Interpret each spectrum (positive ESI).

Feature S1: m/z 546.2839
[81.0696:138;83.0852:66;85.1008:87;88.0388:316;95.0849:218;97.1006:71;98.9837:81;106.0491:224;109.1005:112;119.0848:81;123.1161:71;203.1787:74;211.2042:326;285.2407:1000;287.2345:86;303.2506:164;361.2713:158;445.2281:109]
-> Ranked ion formulas (unconfirmed): C24H45NNaO11+, score 0.11. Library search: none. Elutes at 5.8 min.

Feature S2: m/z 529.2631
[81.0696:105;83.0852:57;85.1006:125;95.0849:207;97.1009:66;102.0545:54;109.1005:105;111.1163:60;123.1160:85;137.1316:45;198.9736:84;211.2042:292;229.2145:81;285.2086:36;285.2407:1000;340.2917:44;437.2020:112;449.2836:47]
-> Probably SQMG 14:0, C23H44O11S, as [M+H]+. (p = 0.82). Elutes at 5.7 min.
Assigned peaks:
81.0696: C6H9+
83.0852: C6H11+
85.1006: C6H13+
95.0849: C7H11+
97.1009: C7H13+
109.1005: C8H13+
111.1163: C8H15+
123.1160: C9H15+
137.1316: C10H17+
211.2042: C14H27O+
229.2145: C14H29O2+
285.2407: C17H33O3+
437.2020: C19H33O11+

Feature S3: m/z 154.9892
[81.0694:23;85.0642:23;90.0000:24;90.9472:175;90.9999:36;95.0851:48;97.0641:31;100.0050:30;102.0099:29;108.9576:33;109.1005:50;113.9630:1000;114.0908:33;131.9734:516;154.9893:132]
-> Probably not a sample metabolite as such: iron adduct ion, FeC4H7N2O+. (p = 0.92). Elutes at 5.7 min.

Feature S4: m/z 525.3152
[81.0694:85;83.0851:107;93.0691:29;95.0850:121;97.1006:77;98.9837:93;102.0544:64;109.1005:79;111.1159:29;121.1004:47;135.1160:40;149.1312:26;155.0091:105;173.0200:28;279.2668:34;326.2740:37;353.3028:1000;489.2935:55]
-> A weak lead: LPG 19:1, C25H49O9P, [M+H]+. (p = 0.53). Elutes at 5.6 min.
Assigned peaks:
81.0694: C6H9+
83.0851: C6H11+
95.0850: C7H11+
97.1006: C7H13+
98.9837: H4O4P+
109.1005: C8H13+
121.1004: C9H13+
155.0091: C3H8O5P+
353.3028: C22H41O3+
489.2935: C25H46O7P+

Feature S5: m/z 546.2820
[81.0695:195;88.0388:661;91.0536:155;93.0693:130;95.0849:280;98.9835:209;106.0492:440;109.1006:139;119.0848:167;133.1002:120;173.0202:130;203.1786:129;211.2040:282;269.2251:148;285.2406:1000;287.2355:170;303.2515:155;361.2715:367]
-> A weak lead: LPS 20:4, C26H44NO9P, [M+H]+. (p = 0.55). Elutes at 5.7 min.
Assigned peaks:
81.0695: C6H9+
88.0388: C3H6NO2+
91.0536: C7H7+
93.0693: C7H9+
95.0849: C7H11+
98.9835: H4O4P+
106.0492: C3H8NO3+
109.1006: C8H13+
119.0848: C9H11+
133.1002: C10H13+
173.0202: C3H10O6P+
203.1786: C15H23+
211.2040: C14H27O+
269.2251: C20H29+
285.2406: C17H33O3+
287.2355: C20H31O+
303.2515: C17H35O4+
361.2715: C23H37O3+

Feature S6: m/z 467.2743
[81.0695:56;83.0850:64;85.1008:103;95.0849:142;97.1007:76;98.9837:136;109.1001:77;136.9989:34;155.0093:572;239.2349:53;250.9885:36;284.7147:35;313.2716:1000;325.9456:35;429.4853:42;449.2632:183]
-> Ion formula probably C22H44O8P+. (p = 0.68). Elutes at 5.7 min.
Assigned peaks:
81.0695: C6H9+
83.0850: C6H11+
85.1008: C6H13+
95.0849: C7H11+
97.1007: C7H13+
98.9837: H4O4P+
109.1001: C8H13+
155.0093: C3H8O5P+
239.2349: C16H31O+
313.2716: C19H37O3+
449.2632: C22H42O7P+

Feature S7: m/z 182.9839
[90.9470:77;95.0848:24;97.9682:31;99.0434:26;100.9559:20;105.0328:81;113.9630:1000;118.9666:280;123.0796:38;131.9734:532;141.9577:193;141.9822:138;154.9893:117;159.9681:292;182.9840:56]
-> Reads as inorganic or metal-containing ion. A better scan would help confirm this. (p = 0.78). Elutes at 5.7 min.

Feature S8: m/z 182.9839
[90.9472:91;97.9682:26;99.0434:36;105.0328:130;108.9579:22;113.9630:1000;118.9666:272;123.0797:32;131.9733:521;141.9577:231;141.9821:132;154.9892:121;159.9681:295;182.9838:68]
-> Reads as inorganic or metal-containing ion. A better scan would help confirm this. (p = 0.77). Elutes at 5.6 min.

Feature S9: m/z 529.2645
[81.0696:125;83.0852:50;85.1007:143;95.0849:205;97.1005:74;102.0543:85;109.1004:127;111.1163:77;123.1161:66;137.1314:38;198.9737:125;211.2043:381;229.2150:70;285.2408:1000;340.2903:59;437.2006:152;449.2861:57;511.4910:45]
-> Probably SQMG 14:0, C23H44O11S, as [M+H]+. (p = 0.81). Elutes at 5.8 min.
Assigned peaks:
81.0696: C6H9+
83.0852: C6H11+
85.1007: C6H13+
95.0849: C7H11+
97.1005: C7H13+
109.1004: C8H13+
111.1163: C8H15+
123.1161: C9H15+
211.2043: C14H27O+
229.2150: C14H29O2+
285.2408: C17H33O3+
437.2006: C19H33O11+

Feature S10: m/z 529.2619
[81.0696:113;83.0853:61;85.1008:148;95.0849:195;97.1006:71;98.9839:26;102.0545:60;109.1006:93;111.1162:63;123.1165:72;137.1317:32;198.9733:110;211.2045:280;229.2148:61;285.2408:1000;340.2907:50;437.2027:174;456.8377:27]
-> Probably SQMG 14:0, C23H44O11S, as [M+H]+. (p = 0.81). Elutes at 5.8 min.
Assigned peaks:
81.0696: C6H9+
83.0853: C6H11+
85.1008: C6H13+
95.0849: C7H11+
97.1006: C7H13+
109.1006: C8H13+
111.1162: C8H15+
123.1165: C9H15+
211.2045: C14H27O+
229.2148: C14H29O2+
285.2408: C17H33O3+

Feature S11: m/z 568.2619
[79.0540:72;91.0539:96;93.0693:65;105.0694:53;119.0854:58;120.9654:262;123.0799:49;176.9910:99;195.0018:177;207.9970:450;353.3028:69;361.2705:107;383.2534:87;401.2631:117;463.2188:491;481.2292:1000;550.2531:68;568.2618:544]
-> Probably LPS 20:4, C26H44NO9P, as [M+Na]+. (p = 0.79). Elutes at 5.6 min.
Assigned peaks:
79.0540: C6H7+
91.0539: C7H7+
93.0693: C7H9+
105.0694: C8H9+
119.0854: C9H11+
123.0799: C8H11O+
176.9910: C3H7NaO5P+
195.0018: C3H9NaO6P+
207.9970: C3H8NNaO6P+
550.2531: C26H42NNaO8P+
568.2618: C26H44NNaO9P+ (precursor)

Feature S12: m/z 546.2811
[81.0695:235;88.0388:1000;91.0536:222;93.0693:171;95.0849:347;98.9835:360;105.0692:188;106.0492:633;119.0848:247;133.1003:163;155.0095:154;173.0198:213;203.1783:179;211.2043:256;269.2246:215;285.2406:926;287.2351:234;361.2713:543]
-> A weak lead: LPS 20:4, C26H44NO9P, [M+H]+. (p = 0.56). Elutes at 5.7 min.
Assigned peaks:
81.0695: C6H9+
88.0388: C3H6NO2+
91.0536: C7H7+
93.0693: C7H9+
95.0849: C7H11+
98.9835: H4O4P+
105.0692: C8H9+
106.0492: C3H8NO3+
119.0848: C9H11+
133.1003: C10H13+
155.0095: C3H8O5P+
173.0198: C3H10O6P+
203.1783: C15H23+
211.2043: C14H27O+
269.2246: C20H29+
285.2406: C17H33O3+
287.2351: C20H31O+
361.2713: C23H37O3+

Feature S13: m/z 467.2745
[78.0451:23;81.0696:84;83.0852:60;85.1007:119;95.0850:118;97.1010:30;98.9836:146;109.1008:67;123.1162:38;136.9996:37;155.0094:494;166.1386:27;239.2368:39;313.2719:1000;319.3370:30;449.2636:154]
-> Ion formula probably C22H44O8P+. (p = 0.68). Elutes at 5.6 min.
Assigned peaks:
81.0696: C6H9+
83.0852: C6H11+
85.1007: C6H13+
95.0850: C7H11+
98.9836: H4O4P+
109.1008: C8H13+
155.0094: C3H8O5P+
313.2719: C19H37O3+
449.2636: C22H42O7P+

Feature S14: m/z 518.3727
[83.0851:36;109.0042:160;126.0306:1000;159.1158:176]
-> Ranked ion formulas (unconfirmed): C31H53NO3P+, score 0.15. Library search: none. Elutes at 5.6 min.

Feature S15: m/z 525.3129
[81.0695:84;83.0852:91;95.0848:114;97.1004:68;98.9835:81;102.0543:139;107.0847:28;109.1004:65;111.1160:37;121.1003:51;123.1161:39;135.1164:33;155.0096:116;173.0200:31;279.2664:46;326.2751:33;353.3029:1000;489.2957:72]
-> A weak lead: LPG 19:1, C25H49O9P, [M+H]+. (p = 0.53). Elutes at 5.7 min.
Assigned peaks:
81.0695: C6H9+
83.0852: C6H11+
95.0848: C7H11+
97.1004: C7H13+
98.9835: H4O4P+
109.1004: C8H13+
121.1003: C9H13+
155.0096: C3H8O5P+
279.2664: C19H35O+
353.3029: C22H41O3+
489.2957: C25H46O7P+

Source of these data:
MS platform: Q Exactive
Run type: blank
Data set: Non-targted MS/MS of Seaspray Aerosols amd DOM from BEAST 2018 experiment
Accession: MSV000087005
